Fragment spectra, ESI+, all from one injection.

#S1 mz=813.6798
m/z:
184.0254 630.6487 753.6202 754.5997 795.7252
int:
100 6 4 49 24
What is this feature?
Tentative composition C47H94N2O6P+. A better scan would help confirm this. Eluted at 59.8 min.

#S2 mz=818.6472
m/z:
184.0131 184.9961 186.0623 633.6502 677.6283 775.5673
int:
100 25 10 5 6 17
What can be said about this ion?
Probably HexCer 41:2;O2, C47H89NO8, as [M+Na]+. This ion alone may not settle the call. (p = 0.73). Eluted at 59.8 min.
Annotated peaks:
- 633.6502 C43H85O2+

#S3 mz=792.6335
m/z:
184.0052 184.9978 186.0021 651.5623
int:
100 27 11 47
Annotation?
Tentative composition C44H89NO8P+. The selected precursor is its M+2 isotope peak. Eluted at 59.8 min.

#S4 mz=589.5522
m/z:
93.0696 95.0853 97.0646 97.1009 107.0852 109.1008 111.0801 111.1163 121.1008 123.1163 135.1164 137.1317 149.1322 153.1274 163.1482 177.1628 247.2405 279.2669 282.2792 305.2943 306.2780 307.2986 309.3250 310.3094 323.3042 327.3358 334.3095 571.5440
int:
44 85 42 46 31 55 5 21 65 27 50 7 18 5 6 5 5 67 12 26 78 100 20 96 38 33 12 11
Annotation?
Tentative composition C39H73O3+. (p = 0.59). Eluted at 59.9 min.
Annotated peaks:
- 93.0696 C7H9+
- 95.0853 C7H11+
- 97.0646 C6H9O+
- 97.1009 C7H13+
- 107.0852 C8H11+
- 109.1008 C8H13+
- 111.0801 C7H11O+
- 111.1163 C8H15+
- 121.1008 C9H13+
- 123.1163 C9H15+
- 135.1164 C10H15+
- 137.1317 C10H17+
- 149.1322 C11H17+
- 153.1274 C10H17O+
- 163.1482 C12H19+
- 177.1628 C13H21+
- 247.2405 C18H31+
- 279.2669 C19H35O+
- 307.2986 C21H39O+
- 571.5440 C39H71O2+ (H2O lost)

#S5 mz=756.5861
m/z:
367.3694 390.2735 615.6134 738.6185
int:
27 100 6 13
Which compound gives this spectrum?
Tentative composition C43H83NO7P+. (p = 0.73). Eluted at 59.8 min.
Annotated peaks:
- 390.2735 C24H38O4+•

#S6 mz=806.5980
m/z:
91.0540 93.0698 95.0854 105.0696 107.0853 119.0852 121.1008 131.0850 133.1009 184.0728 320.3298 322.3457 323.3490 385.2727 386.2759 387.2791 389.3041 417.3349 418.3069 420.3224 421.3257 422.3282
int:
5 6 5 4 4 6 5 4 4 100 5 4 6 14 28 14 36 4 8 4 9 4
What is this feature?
Tentative composition C47H85NO7P+. (p = 0.80). Eluted at 59.8 min.
Annotated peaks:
- 91.0540 C7H7+
- 93.0698 C7H9+
- 95.0854 C7H11+
- 105.0696 C8H9+
- 107.0853 C8H11+
- 119.0852 C9H11+
- 121.1008 C9H13+
- 131.0850 C10H11+
- 133.1009 C10H13+
- 184.0728 C5H15NO4P+
- 320.3298 C22H42N+
- 322.3457 C22H44N+
- 385.2727 C25H37O3+
- 389.3041 C25H41O3+
- 417.3349 C27H45O3+
- 418.3069 C22H45NO4P+
- 420.3224 C22H47NO4P+

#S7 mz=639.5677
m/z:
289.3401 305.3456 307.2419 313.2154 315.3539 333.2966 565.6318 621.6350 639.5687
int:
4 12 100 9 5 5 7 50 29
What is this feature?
Tentative composition C43H75O3+. Eluted at 59.6 min.
Annotated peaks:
- 307.2419 C23H31+
- 313.2154 C21H29O2+
- 639.5687 C43H75O3+ precursor

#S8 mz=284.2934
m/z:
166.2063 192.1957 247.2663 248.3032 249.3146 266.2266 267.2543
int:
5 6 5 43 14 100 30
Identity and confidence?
Tentative composition C18H38NO+. Eluted at 59.7 min.

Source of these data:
Organism: Mus musculus
Instrument: LTQ Orbitrap Velos
Material: brain cortex
Method: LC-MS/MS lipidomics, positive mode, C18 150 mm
Treatment: wild-type West Nile virus
Time: 4 days
Strain: C57BL/6J
Extract: MPLEx chloroform/methanol, lipid phase
Project: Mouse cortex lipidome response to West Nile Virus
